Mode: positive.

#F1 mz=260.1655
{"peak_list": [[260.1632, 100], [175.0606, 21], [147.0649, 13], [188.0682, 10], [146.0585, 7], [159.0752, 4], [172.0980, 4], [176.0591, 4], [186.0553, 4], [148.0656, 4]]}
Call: Ion formula probably C16H22NO2+. It comes off at 432 s.

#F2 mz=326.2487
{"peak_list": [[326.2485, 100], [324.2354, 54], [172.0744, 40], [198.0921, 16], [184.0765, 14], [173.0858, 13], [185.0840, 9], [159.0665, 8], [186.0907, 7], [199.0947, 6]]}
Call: Ion C22H32NO+, likely [M+H]+ of C22H31NO; structure open. Class: Quinolines and derivatives. (p = 0.95). It comes off at 313 s.
Structure candidates for C22H31NO [M+H]+, most likely first: 2-[(E)-tridec-4-enyl]-1H-quinolin-4-one, CCCCCCCCC=CCCCc1cc(=O)c2ccccc2[nH]1 0.30; 3-[(E)-dodec-1-enyl]-2-methyl-1H-quinolin-4-one, CCCCCCCCCCC=Cc1c(C)[nH]c2ccccc2c1=O 0.05; something else 0.65
Peaks: 172.0744 = C11H10NO+ (C11H22 lost); 184.0765 = C12H10NO+ (C10H22 lost); 186.0907 = C12H12NO+ (C10H20 lost); 198.0921 = C13H12NO+ (C9H20 lost); 326.2485 = precursor

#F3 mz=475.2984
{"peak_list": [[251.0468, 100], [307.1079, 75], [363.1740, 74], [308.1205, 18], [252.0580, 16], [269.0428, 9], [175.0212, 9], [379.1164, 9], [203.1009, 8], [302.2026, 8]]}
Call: Ion C28H44O4P+, likely [M+H]+ of C28H43O4P; structure open. (p = 0.82). It comes off at 372 s.
Structure candidates for C28H43O4P [M+H]+, most likely first: bis(2,4-ditert-butylphenyl) hydrogen phosphate, CC(C)(C)c1ccc(OP(=O)(O)Oc2ccc(C(C)(C)C)cc2C(C)(C)C)c(C(C)(C)C)c1 0.30; bis(2,6-ditert-butylphenyl) hydrogen phosphate, CC(C)(C)c1cccc(C(C)(C)C)c1OP(=O)(O)Oc1c(C(C)(C)C)cccc1C(C)(C)C 0.07; CC(C)(C)CC(C)(C)c1ccc(OP(=O)(O)Oc2ccc(C(C)(C)CC(C)(C)C)cc2)cc1 0.04; bis(3,5-ditert-butylphenyl) hydrogen phosphate, CC(C)(C)c1cc(OP(=O)(O)Oc2cc(C(C)(C)C)cc(C(C)(C)C)c2)cc(C(C)(C)C)c1 0.03; something else 0.56
Peaks: 307.1079 = C16H20O4P+ (C12H24 lost); 363.1740 = C20H28O4P+ (C8H16 lost)

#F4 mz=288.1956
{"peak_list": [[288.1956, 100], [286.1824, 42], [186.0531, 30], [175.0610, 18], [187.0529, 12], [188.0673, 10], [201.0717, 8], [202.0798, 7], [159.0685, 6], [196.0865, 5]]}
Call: Ion formula probably C18H26NO2+. A better scan would help confirm this. It comes off at 353 s.

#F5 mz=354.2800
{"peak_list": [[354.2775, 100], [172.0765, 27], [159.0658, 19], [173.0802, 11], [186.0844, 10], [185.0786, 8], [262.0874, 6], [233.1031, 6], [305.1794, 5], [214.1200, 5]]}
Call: Ion formula probably C24H36NO+. A better scan would help confirm this. It comes off at 345 s.

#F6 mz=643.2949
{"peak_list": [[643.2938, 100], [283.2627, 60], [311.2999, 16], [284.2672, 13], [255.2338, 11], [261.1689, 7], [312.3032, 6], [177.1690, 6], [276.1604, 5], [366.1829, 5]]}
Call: Ion C33H50NaO7P2+, likely [M+Na]+ of C33H50O7P2; structure open. This ion alone may not settle the call. (p = 0.89). It comes off at 421 s.
Peaks: 255.2338 = C16H31O2+; 283.2627 = C18H35O2+; 643.2938 = precursor

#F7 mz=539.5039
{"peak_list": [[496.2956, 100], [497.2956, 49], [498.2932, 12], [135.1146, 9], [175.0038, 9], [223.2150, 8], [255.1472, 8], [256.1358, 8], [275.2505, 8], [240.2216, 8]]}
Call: Ion formula probably C34H67O4+. A better scan would help confirm this. Much of the strong signal is not assigned to this ion. It comes off at 389 s.

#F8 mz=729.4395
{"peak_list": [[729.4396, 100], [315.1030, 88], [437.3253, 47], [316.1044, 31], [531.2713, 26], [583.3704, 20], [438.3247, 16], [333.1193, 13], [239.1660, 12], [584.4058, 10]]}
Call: Ion C36H66NaO13+, likely [M+Na]+ of C36H66O13; structure open. A better scan would help confirm this. (p = 0.77). It comes off at 355 s.
Structure candidates for C36H66O13 [M+Na]+, most likely first: CCCCCCCCCC(CC(=O)O)OC(=O)CC(CCCCCCCCC)OC1OC(C)C(O)C(O)C1OC1OC(C)C(O)C(O)C1O 0.35; something else 0.65
Peaks: 239.1660 = C14H23O3+; 531.2713 = C24H44NaO11+ (C12H22O2 lost); 583.3704 = C28H55O12+ (C8H11NaO lost); 729.4396 = precursor

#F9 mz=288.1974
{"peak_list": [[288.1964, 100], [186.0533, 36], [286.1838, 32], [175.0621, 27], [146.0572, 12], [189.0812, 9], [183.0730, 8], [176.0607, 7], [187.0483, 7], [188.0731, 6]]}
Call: Ion formula probably C18H26NO2+. A better scan would help confirm this. It comes off at 395 s.

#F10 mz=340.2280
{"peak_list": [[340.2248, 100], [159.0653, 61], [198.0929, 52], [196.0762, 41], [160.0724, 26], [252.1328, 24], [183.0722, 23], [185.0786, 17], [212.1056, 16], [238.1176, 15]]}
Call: Ion formula probably C22H30NO2+. It comes off at 304 s.

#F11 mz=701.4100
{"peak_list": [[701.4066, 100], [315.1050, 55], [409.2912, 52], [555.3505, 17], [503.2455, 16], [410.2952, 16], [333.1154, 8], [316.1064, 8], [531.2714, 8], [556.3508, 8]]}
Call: Tentatively CCCCCCCCCC(CC(=O)O)OC(=O)CC(CCCCCCC)OC1OC(C)C(O)C(O)C1OC1OC(C)C(O)C(O)C1O or a related isomer (C34H62O13, [M+Na]+). Class: Fatty Acyls. (p = 0.52). It comes off at 324 s.
Structure candidates for C34H62O13 [M+Na]+, most likely first: CCCCCCCCCC(CC(=O)O)OC(=O)CC(CCCCCCC)OC1OC(C)C(O)C(O)C1OC1OC(C)C(O)C(O)C1O 0.38; something else 0.62
Peaks: 531.2714 = C24H44NaO11+ (C10H18O2 lost); 555.3505 = C28H52NaO9+ (C6H10O4 lost); 701.4066 = precursor

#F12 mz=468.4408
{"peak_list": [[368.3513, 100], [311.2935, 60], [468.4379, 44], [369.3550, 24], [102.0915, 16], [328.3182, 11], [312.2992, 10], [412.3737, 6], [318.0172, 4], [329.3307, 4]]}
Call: Tentatively CCCCCCCCCCCCCCCCCC(=O)OCCN1C(C)(C)CC(O)CC1(C)C or a related isomer (C29H57NO3, [M+H]+). Class: Fatty Acyls. (p = 0.61). It comes off at 345 s.
Structure candidates for C29H57NO3 [M+H]+, most likely first: CCCCCCCCCCCCCCCCCC(=O)OCCN1C(C)(C)CC(O)CC1(C)C 0.61; something else 0.39
Peaks: 102.0915 = C5H12NO+; 311.2935 = C20H39O2+ (C9H19NO lost); 328.3182 = C20H42NO2+ (C9H16O lost); 368.3513 = C23H46NO2+ (C6H12O lost); 412.3737 = C25H50NO3+ (C4H8 lost); 468.4379 = precursor

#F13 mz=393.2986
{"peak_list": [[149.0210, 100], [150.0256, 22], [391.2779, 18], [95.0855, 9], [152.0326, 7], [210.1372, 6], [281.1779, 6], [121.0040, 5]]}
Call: Ion C22H42NaO4+, likely [M+Na]+ of C22H42O4; structure open. (p = 0.80). It comes off at 423 s.
Structure candidates for C22H42O4 [M+Na]+, most likely first: Dioctyl adipate, CCCCCCCCOC(=O)CCCCC(=O)OCCCCCCCC 0.22; something else 0.78
Peaks: 95.0855 = C7H11+

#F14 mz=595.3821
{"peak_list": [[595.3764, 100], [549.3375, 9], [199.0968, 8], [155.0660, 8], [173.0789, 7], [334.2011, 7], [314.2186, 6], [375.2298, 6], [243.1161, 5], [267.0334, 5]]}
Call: [M+Na]+ of C31H56O9; best candidate, uncertain: CCCCCCCCCc1ccc(OCCOCCOCCOCCOCCOCCOCCOCCO)cc1. (p = 0.59). It comes off at 316 s.
Peaks: 155.0660 = C6H12NaO3+; 199.0968 = C10H15O4+; 549.3375 = C29H50NaO8+ (C2H6O lost); 595.3764 = precursor

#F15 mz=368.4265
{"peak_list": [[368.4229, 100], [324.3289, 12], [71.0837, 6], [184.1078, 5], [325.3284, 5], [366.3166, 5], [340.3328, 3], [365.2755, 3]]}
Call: Ion formula probably C25H54N+. A better scan would help confirm this. It comes off at 420 s.

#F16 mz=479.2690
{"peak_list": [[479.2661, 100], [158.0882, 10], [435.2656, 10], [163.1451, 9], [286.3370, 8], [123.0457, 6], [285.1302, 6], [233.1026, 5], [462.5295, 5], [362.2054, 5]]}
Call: Ion formula probably C28H41NaO3P+. This ion alone may not settle the call. It comes off at 403 s.

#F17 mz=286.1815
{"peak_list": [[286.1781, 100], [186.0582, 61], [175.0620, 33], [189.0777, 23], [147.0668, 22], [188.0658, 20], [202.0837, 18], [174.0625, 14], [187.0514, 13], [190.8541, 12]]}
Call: Ion formula probably C18H24NO2+. It comes off at 409 s.

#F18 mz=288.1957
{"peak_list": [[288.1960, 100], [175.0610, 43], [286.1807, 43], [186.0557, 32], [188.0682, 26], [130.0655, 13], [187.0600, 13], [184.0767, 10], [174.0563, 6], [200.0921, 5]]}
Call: The ion is C18H26NO2+. It comes off at 332 s.

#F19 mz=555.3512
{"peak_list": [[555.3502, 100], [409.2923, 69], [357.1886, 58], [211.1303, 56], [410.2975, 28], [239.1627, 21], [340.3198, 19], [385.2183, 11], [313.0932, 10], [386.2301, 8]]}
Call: Tentatively CCCCCCCCCC(CC(=O)O)OC(=O)CC(CCCCCCC)OC1OC(C)C(O)C(O)C1O or a related isomer (C28H52O9, [M+Na]+). Class: Fatty Acyls. (p = 0.51). It comes off at 342 s.
Structure candidates for C28H52O9 [M+Na]+, most likely first: CCCCCCCCCC(CC(=O)O)OC(=O)CC(CCCCCCC)OC1OC(C)C(O)C(O)C1O 0.40; CCCCCCCCCC(CC(=O)OC(CCCCCCC)CC(=O)O)OC1OC(C)C(O)C(O)C1O 0.15; something else 0.45
Peaks: 409.2923 = C22H42NaO5+ (C6H10O4 lost)

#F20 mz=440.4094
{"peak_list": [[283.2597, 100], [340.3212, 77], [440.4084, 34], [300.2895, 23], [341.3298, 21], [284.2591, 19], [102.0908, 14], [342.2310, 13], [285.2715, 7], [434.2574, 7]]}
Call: Ion C27H54NO3+, likely [M+H]+ of C27H53NO3; structure open. (p = 0.88). It comes off at 315 s.
Structure candidates for C27H53NO3 [M+H]+, most likely first: CCCCCCCCCCCCCCCC(=O)OCCN1C(C)(C)CC(O)CC1(C)C (in silico) 0.20; something else 0.80
Peaks: 102.0908 = C5H12NO+; 283.2597 = C18H35O2+ (C9H19NO lost); 284.2591 = C17H34NO2+ (C10H20O lost); 300.2895 = C18H38NO2+ (C9H16O lost); 340.3212 = C21H42NO2+ (C6H12O lost); 440.4084 = precursor

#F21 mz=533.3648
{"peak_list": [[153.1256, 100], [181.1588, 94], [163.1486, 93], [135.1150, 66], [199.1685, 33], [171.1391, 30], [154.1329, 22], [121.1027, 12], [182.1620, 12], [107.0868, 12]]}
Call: Ion formula probably C28H53O9+. A better scan would help confirm this. (p = 0.59). It comes off at 351 s.
Structure candidates for C28H52O9 [M+H]+, most likely first: CCCCCCCCCC(CC(=O)O)OC(=O)CC(CCCCCCC)OC1OC(C)C(O)C(O)C1O 0.17; CCCCCCCCCC(CC(=O)OC(CCCCCCC)CC(=O)O)OC1OC(C)C(O)C(O)C1O 0.14; something else 0.69
Peaks: 107.0868 = C8H11+; 121.1027 = C9H13+; 135.1150 = C10H15+; 153.1256 = C10H17O+; 163.1486 = C12H19+; 171.1391 = C10H19O2+; 181.1588 = C12H21O+; 199.1685 = C12H23O2+

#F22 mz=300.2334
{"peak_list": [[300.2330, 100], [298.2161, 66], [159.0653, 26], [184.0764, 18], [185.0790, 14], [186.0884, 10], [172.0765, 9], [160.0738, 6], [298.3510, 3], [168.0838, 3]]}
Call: Ion formula probably C20H30NO+. A better scan would help confirm this. It comes off at 299 s.

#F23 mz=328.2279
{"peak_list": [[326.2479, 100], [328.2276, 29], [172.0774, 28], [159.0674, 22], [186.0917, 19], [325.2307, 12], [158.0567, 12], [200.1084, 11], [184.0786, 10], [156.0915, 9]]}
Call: Ion C21H30NO2+, likely [M+H]+ of C21H29NO2; structure open. It comes off at 299 s.

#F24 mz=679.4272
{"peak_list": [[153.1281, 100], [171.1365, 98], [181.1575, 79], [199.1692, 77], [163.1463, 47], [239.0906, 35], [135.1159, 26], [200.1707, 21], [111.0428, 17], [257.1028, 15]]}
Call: Tentatively CCCCCCCCCC(CC(=O)OC(CCCCCCC)CC(=O)O)OC1OC(C)C(O)C(O)C1OC1OC(C)C(O)C(O)C1O or a related isomer (C34H62O13, [M+H]+). Class: Fatty Acyls. (p = 0.52). It comes off at 324 s.
Structure candidates for C34H62O13 [M+H]+, most likely first: CCCCCCCCCC(CC(=O)OC(CCCCCCC)CC(=O)O)OC1OC(C)C(O)C(O)C1OC1OC(C)C(O)C(O)C1O 0.18; CCCCCCCCCC(CC(=O)O)OC(=O)CC(CCCCCCC)OC1OC(C)C(O)C(O)C1OC1OC(C)C(O)C(O)C1O 0.14; something else 0.68
Peaks: 111.0428 = C6H7O2+; 135.1159 = C10H15+; 153.1281 = C10H17O+; 163.1463 = C12H19+; 171.1365 = C10H19O2+; 181.1575 = C12H21O+; 199.1692 = C12H23O2+; 239.0906 = C12H15O5+; 257.1028 = C12H17O6+

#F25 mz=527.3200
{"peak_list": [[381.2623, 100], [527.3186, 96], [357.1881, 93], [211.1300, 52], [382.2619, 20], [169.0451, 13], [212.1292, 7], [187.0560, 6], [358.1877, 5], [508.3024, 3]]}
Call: Likely Rha-C10-C10, CCCCCCCC(CC(=O)O)OC(=O)CC(CCCCCCC)OC1OC(C)C(O)C(O)C1O or a close isomer (C26H48O9, [M+Na]+). Class: Fatty Acyls. (p = 0.80). It comes off at 313 s.
Structure candidates for C26H48O9 [M+Na]+, most likely first: Rha-C10-C10, CCCCCCCC(CC(=O)O)OC(=O)CC(CCCCCCC)OC1OC(C)C(O)C(O)C1O 0.80; something else 0.20
Peaks: 169.0451 = C6H10NaO4+; 211.1300 = C10H20NaO3+; 527.3186 = precursor

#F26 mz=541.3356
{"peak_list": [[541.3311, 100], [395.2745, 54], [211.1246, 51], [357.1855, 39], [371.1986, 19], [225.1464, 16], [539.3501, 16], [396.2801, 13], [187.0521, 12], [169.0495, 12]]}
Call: The ion is C27H50NaO9+. A better scan would help confirm this. It comes off at 334 s.

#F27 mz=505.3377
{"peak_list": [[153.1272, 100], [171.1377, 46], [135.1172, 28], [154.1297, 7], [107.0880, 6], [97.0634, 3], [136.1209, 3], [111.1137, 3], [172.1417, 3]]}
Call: Likely Rha-C10-C10, CCCCCCCC(CC(=O)O)OC(=O)CC(CCCCCCC)OC1OC(C)C(O)C(O)C1O or a close isomer (C26H48O9, [M+H]+). Class: Fatty Acyls. (p = 0.79). It comes off at 318 s.
Structure candidates for C26H48O9 [M+H]+, most likely first: Rha-C10-C10, CCCCCCCC(CC(=O)O)OC(=O)CC(CCCCCCC)OC1OC(C)C(O)C(O)C1O 0.79; something else 0.21
Peaks: 135.1172 = C10H15+; 153.1272 = C10H17O+; 171.1377 = C10H19O2+

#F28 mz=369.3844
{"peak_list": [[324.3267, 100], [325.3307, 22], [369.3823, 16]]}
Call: Tentatively Stearamidopropyl dimethylamine, CCCCCCCCCCCCCCCCCC(=O)NCCCN(C)C or a related isomer (C23H48N2O, [M+H]+). Class: Fatty Acyls. (p = 0.68). It comes off at 314 s.
Structure candidates for C23H48N2O [M+H]+, most likely first: Stearamidopropyl dimethylamine, CCCCCCCCCCCCCCCCCC(=O)NCCCN(C)C 0.68; N-[3-(dimethylamino)propyl]-16-methylheptadecanamide, CC(C)CCCCCCCCCCCCCCC(=O)NCCCN(C)C 0.05; something else 0.27
Peaks: 324.3267 = C21H42NO+ (C2H7N lost); 369.3823 = precursor

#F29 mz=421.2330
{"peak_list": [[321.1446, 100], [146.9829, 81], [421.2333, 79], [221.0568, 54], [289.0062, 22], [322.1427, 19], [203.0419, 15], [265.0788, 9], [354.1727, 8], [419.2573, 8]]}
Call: [M+Na]+ of C18H39O7P; best candidate, uncertain: Tri(butoxyethyl)phosphate, CCCCOCCOP(=O)(OCCOCCCC)OCCOCCCC. (p = 0.60). It comes off at 305 s.
Structure candidates for C18H39O7P [M+Na]+, most likely first: Tri(butoxyethyl)phosphate, CCCCOCCOP(=O)(OCCOCCCC)OCCOCCCC 0.64; something else 0.36
Peaks: 265.0788 = C8H19NaO6P+ (C10H20O lost); 321.1446 = C12H27NaO6P+ (C6H12O lost); 421.2333 = precursor

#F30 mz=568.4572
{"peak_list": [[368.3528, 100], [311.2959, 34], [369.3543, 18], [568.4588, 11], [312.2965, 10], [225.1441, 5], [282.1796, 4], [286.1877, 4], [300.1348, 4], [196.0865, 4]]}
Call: Ion C33H62NO6+, likely [M+H]+ of C33H61NO6; structure open. A better scan would help confirm this. (p = 0.79). It comes off at 351 s.
Structure candidates for C33H61NO6 [M+H]+, most likely first: CCCCCCCCCCCCCCCCCC(=O)OCCN1C(C)(C)CC(OC(=O)CCC(=O)O)CC1(C)C (in silico) 0.15; something else 0.85
Peaks: 311.2959 = C20H39O2+; 368.3528 = C23H46NO2+; 568.4588 = precursor

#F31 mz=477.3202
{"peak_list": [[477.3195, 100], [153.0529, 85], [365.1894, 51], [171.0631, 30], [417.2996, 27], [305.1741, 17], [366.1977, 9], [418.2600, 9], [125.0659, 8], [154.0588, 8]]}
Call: Ion C26H46NaO6+, likely [M+Na]+ of C26H46O6; structure open. A better scan would help confirm this. (p = 0.83). It comes off at 417 s.
Peaks: 171.0631 = C6H12NaO4+; 305.1741 = C16H26NaO4+ (C10H20O2 lost); 365.1894 = C18H30NaO6+ (C8H16 lost); 477.3195 = precursor

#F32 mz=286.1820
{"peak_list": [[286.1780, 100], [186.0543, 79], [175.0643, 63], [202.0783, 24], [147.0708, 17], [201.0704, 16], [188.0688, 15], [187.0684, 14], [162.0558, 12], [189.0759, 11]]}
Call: Reads as calcium adduct ion (CaC15H29NNa+). (p = 0.79). It comes off at 430 s.

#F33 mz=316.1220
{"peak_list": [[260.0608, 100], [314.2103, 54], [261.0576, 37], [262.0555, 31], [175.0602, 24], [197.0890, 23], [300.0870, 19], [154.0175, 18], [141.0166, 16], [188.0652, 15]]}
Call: [M+H]+ of C17H18ClN3O; best candidate, uncertain: Bumetrizole, Cc1cc(-n2nc3ccc(Cl)cc3n2)c(O)c(C(C)(C)C)c1. It comes off at 415 s.

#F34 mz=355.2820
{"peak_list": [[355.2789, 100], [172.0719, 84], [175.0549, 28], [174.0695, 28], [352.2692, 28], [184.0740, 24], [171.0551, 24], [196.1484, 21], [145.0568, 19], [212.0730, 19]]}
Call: Ion formula probably C24H36NO+. What was isolated is the M+1 isotope of that ion. It comes off at 339 s.

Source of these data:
Species: Pseudomonas aeruginosa
Mass spectrometer: microTOF LC
Sample: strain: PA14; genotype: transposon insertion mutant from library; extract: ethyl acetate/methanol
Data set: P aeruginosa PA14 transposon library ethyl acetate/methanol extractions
Keywords: proteomics
MassIVE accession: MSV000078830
